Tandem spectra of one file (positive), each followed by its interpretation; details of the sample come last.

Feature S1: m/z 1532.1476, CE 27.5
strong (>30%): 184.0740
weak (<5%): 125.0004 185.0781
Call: Probably PC O-36:5, C44H80NO7P, as [2M+H]+. This ion alone may not settle the call. Confidence 0.81. Retention time: 9.8 min.
Peak formulas, by exact mass: m/z 184.0740 C5H15NO4P+

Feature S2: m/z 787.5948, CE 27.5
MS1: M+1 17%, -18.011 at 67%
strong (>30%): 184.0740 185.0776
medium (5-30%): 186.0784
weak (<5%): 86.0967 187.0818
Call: Ion formula probably C43H84N2O8P+. This ion alone may not settle the call. Confidence 0.79. Retention time: 9.8 min.
Peak formulas, by exact mass: m/z 86.0967 C5H12N+; m/z 184.0740 C5H15NO4P+

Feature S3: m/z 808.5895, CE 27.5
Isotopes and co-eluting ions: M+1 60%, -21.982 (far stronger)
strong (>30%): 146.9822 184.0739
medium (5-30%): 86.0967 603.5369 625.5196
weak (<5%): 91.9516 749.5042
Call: Ion formula probably C44H84NNaO8P+. Class: Glycerophospholipids. A better scan would help confirm this. Confidence 0.70. Retention time: 10.9 min.
Peak formulas, by exact mass: m/z 86.0967 C5H12N+; m/z 146.9822 C2H5NaO4P+

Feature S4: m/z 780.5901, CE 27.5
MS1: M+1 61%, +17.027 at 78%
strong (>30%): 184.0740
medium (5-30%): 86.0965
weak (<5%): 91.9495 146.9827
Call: Ion formula probably C45H83NO7P+. Retention time: 10.8 min.
Peak formulas, by exact mass: m/z 86.0965 C5H12N+; m/z 184.0740 C5H15NO4P+

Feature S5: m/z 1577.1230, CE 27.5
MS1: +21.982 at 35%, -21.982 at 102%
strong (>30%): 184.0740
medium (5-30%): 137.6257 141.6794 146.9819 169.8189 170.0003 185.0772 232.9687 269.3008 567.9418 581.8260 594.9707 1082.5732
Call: Tentatively the lipid PC 36:5 (C44H78NO8P, [2M+NH4]+). This ion alone may not settle the call. Confidence 0.68. Retention time: 10.0 min.
Peak formulas, by exact mass: m/z 170.0003 C6H5NO3P+; m/z 184.0740 C5H15NO4P+; m/z 1082.5732 C55H90NO16P2+

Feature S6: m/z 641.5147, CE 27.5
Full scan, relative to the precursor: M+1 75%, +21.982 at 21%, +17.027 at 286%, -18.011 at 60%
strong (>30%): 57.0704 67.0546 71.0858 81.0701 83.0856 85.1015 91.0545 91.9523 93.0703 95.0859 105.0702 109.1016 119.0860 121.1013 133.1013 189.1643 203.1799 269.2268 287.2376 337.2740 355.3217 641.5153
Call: Ion formula probably C41H69O5+. Retention time: 10.7 min.
Peak formulas, by exact mass: m/z 57.0704 C4H9+; m/z 67.0546 C5H7+; m/z 71.0858 C5H11+; m/z 81.0701 C6H9+; m/z 83.0856 C6H11+; m/z 85.1015 C6H13+; m/z 91.0545 C7H7+; m/z 93.0703 C7H9+; m/z 95.0859 C7H11+; m/z 105.0702 C8H9+; m/z 109.1016 C8H13+; m/z 119.0860 C9H11+; m/z 121.1013 C9H13+; m/z 133.1013 C10H13+; m/z 189.1643 C14H21+; m/z 203.1799 C15H23+; m/z 269.2268 C20H29+; m/z 287.2376 C20H31O+; m/z 337.2740 C21H37O3+; m/z 355.3217 C22H43O3+; m/z 641.5153 C41H69O5+ precursor

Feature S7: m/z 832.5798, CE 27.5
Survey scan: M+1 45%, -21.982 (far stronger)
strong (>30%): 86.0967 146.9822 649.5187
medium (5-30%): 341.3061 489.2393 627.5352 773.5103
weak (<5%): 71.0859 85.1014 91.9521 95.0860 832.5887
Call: Likely formula C46H84NO8P ([M+Na]+, ion C46H84NNaO8P+). Class: Glycerophospholipids. Confidence 0.82. Retention time: 10.9 min.
Peak formulas, by exact mass: m/z 86.0967 C5H12N+; m/z 146.9822 C2H5NaO4P+; m/z 341.3061 C21H41O3+; m/z 489.2393 C25H39NaO6P+; m/z 773.5103 C43H75NaO8P+; m/z 832.5887 C46H84NNaO8P+ precursor

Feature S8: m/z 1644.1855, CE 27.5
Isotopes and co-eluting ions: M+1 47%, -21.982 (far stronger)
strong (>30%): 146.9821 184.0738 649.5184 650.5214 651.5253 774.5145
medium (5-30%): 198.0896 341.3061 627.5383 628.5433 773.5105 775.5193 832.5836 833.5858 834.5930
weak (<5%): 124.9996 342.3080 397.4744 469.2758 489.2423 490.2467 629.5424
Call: Ion formula probably C94H169N2O16P2+. This ion alone may not settle the call. Some main peaks are unassigned, so the spectrum may be mixed. Retention time: 10.8 min.

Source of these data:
Organism: Mus musculus
Instrument: Thermo Q Exactive Orbitrap
Treatment: dimethyl fumarate
Material: blood plasma
Medium: high-fat diet
Sample: diet: HFD; sample source: Plasma; chromatography: Reversed phase; Thermo Acclaim C30 (150 x 2.1mm,3um)
Project: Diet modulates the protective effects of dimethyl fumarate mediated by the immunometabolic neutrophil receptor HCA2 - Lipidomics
